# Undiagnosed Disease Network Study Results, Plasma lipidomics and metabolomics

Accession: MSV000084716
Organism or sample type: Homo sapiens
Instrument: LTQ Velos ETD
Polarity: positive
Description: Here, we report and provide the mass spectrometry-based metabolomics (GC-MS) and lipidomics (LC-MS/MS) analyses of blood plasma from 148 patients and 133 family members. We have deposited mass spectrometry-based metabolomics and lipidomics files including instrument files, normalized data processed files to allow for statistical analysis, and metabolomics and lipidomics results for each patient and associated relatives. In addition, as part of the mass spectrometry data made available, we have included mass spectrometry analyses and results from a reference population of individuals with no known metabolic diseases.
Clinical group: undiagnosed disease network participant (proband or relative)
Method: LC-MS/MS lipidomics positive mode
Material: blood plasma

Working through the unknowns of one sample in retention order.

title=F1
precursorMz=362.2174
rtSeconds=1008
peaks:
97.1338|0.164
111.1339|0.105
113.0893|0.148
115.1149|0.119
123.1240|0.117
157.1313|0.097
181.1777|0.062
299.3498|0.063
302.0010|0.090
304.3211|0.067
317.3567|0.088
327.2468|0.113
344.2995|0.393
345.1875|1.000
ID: The ion is C17H32NO7+. A better scan would help confirm this.

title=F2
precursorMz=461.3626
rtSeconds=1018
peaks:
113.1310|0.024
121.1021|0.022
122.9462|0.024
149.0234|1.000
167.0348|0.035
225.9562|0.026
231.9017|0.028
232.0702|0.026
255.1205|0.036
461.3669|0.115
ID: C29H49O4+; most likely C29H48O4 as [M+H]+. No structure assigned. Class: Benzene and substituted derivatives. Confidence 0.90.
Structure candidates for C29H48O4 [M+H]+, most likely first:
- 1-O-decyl 2-O-undecyl benzene-1,2-dicarboxylate, CCCCCCCCCCCOC(=O)c1ccccc1C(=O)OCCCCCCCCCC: 16%
- 2-henicosoxycarbonylbenzoic acid, CCCCCCCCCCCCCCCCCCCCCOC(=O)c1ccccc1C(=O)O: 10%
- 2-O-heptan-2-yl 1-O-tetradecyl benzene-1,2-dicarboxylate, CCCCCCCCCCCCCCOC(=O)c1ccccc1C(=O)OC(C)CCCCC: 3%
- something else: 71%
Peaks:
- 149.0234: C8H5O3+
- 461.3669: C29H49O4+ precursor

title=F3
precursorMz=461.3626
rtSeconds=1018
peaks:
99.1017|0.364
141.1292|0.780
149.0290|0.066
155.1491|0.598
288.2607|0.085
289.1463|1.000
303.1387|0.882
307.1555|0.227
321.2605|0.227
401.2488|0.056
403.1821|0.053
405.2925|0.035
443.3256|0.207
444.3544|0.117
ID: The ion is C29H49O4+. A better scan would help confirm this. Much of the strong signal is not assigned to this ion.

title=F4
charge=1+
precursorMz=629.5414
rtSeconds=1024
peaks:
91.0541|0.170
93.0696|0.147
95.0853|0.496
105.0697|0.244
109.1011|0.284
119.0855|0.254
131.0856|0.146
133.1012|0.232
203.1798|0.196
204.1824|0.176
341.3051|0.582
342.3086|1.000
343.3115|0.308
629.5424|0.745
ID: Best ion formula, uncertain: C41H71O4+. Class: Glycerolipids. The selected precursor is its M+2 isotope peak. Confidence 0.84.

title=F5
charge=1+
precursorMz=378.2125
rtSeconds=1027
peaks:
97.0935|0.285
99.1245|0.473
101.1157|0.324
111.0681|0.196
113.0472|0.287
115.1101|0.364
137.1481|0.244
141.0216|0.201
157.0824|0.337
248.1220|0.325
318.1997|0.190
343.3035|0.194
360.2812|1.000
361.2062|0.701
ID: No confident formula. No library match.

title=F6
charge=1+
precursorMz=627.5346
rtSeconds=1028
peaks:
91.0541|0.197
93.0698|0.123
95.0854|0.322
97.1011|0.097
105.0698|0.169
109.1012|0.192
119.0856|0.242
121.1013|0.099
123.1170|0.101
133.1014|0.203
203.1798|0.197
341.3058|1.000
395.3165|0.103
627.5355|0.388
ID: Best ion formula, uncertain: C41H71O4+.
Peaks:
- 91.0541: C7H7+
- 93.0698: C7H9+
- 95.0854: C7H11+
- 97.1011: C7H13+
- 105.0698: C8H9+
- 109.1012: C8H13+
- 119.0856: C9H11+
- 121.1013: C9H13+
- 123.1170: C9H15+
- 133.1014: C10H13+
- 203.1798: C15H23+
- 341.3058: C21H41O3+
- 395.3165: C24H43O4+
- 627.5355: C41H71O4+ precursor

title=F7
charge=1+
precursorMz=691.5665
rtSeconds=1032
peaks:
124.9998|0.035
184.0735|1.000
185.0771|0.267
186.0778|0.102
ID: Reads as inorganic or metal-containing ion. A better scan would help confirm this. Confidence 0.70.

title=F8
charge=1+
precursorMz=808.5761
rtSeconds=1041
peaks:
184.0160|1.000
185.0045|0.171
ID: A weak lead: PC 38:6, C46H80NO8P, [M+H]+. The selected precursor is its M+2 isotope peak. Confidence 0.59.

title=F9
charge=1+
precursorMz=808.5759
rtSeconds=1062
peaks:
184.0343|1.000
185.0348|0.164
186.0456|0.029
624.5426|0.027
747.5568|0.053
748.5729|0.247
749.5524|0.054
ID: Best ion formula, uncertain: C46H81NO8P+. The selected precursor is its M+2 isotope peak.

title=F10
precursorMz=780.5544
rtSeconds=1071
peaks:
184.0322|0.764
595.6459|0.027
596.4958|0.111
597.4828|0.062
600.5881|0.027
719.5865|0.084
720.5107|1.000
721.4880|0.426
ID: Likely the lipid PC 36:5 (C44H78NO8P, [M+H]+). Confidence 0.81.
Peaks:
- 720.5107: C42H73O7P+•

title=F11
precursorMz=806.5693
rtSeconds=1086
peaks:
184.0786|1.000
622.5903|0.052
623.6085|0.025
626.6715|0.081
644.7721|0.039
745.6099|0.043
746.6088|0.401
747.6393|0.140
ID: Best ion formula, uncertain: C46H81NO8P+. A better scan would help confirm this. Much of the strong signal is not assigned to this ion.

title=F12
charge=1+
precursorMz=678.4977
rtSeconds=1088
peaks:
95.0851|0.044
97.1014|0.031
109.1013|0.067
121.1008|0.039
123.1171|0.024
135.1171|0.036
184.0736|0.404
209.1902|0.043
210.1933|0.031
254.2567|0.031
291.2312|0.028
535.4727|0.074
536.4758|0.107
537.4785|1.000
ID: Best ion formula, uncertain: C36H71NO8P+. The selected precursor is its M+2 isotope peak. Confidence 0.68.

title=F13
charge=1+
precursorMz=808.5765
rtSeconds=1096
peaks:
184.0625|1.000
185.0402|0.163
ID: Best ion formula, uncertain: C46H81NO8P+. The selected precursor is its M+2 isotope peak.

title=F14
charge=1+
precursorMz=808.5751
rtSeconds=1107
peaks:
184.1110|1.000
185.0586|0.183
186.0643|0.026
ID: Best ion formula, uncertain: C46H81NO8P+. The selected precursor is its M+2 isotope peak.

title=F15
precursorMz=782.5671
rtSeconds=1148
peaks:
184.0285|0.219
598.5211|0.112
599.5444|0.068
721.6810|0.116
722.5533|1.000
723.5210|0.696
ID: Best ion formula, uncertain: C44H81NO8P+. A better scan would help confirm this.

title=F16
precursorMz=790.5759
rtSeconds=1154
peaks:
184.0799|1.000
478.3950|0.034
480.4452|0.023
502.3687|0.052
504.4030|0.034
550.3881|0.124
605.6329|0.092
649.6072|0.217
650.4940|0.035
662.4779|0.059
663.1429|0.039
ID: Best ion formula, uncertain: C46H81NO7P+.

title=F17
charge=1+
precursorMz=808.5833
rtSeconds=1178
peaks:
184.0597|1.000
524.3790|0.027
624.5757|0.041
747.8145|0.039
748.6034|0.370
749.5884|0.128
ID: Best ion formula, uncertain: C46H83NO8P+. A better scan would help confirm this. Confidence 0.57.
Peaks:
- 184.0597: C8H10NO4+
- 749.5884: C45H82O6P+

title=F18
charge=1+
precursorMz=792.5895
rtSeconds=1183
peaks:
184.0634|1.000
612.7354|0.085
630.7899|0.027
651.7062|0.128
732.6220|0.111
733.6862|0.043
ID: Best ion formula, uncertain: C46H83NO7P+.

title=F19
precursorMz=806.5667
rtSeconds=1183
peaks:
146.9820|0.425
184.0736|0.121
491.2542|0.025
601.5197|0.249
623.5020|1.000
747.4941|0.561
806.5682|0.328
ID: Likely the lipid PC 36:3 (C44H82NO8P, [M+Na]+). Confidence 0.84.
Peaks:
- 146.9820: C2H5NaO4P+
- 747.4941: C41H73NaO8P+
- 806.5682: C44H82NNaO8P+ precursor

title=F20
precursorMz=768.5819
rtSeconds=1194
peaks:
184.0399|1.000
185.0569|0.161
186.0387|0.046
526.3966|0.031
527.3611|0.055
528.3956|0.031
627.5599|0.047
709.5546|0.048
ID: Best ion formula, uncertain: C44H81NO7P+. The selected precursor is its M+2 isotope peak. Confidence 0.57.

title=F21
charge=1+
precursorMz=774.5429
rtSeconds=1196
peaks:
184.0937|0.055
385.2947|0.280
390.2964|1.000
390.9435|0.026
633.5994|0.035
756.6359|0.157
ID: Best ion formula, uncertain: C45H77NO7P+. A better scan would help confirm this.

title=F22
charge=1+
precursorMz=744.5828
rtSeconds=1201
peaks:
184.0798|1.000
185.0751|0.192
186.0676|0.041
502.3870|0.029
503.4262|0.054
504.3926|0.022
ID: Best ion formula, uncertain: C42H81NO7P+. The selected precursor is its M+2 isotope peak.

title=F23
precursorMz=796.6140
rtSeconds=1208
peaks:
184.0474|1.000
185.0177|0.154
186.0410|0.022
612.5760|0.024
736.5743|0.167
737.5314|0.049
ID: Best ion formula, uncertain: C46H85NO7P+. The selected precursor is its M+2 isotope peak.

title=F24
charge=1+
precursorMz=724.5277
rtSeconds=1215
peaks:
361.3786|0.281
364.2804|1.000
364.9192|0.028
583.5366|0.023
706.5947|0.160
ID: Best ion formula, uncertain: C41H75NO7P+. A better scan would help confirm this.

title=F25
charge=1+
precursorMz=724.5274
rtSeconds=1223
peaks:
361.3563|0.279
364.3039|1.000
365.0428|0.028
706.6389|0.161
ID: Best ion formula, uncertain: C41H75NO7P+. A better scan would help confirm this.

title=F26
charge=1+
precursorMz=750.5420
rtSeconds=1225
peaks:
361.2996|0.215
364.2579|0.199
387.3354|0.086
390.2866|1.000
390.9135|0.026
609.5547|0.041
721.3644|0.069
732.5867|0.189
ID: Best ion formula, uncertain: C43H77NO7P+. A better scan would help confirm this.

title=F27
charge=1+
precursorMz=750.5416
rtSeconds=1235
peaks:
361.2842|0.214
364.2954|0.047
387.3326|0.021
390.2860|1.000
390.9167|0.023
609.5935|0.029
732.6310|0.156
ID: The ion is C43H77NO7P+. A better scan would help confirm this.

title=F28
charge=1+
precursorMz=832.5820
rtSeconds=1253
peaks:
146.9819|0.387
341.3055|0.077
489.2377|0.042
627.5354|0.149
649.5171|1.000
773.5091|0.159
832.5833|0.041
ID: A weak lead: PC 38:4, C46H84NO8P, [M+Na]+. Confidence 0.50.
Peaks:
- 146.9819: C2H5NaO4P+
- 341.3055: C21H41O3+
- 489.2377: C25H39NaO6P+
- 773.5091: C43H75NaO8P+
- 832.5833: C46H84NNaO8P+ precursor

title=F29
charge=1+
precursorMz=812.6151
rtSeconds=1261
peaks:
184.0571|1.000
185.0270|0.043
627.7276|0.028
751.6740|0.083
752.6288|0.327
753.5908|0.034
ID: Best ion formula, uncertain: C46H87NO8P+. A better scan would help confirm this.
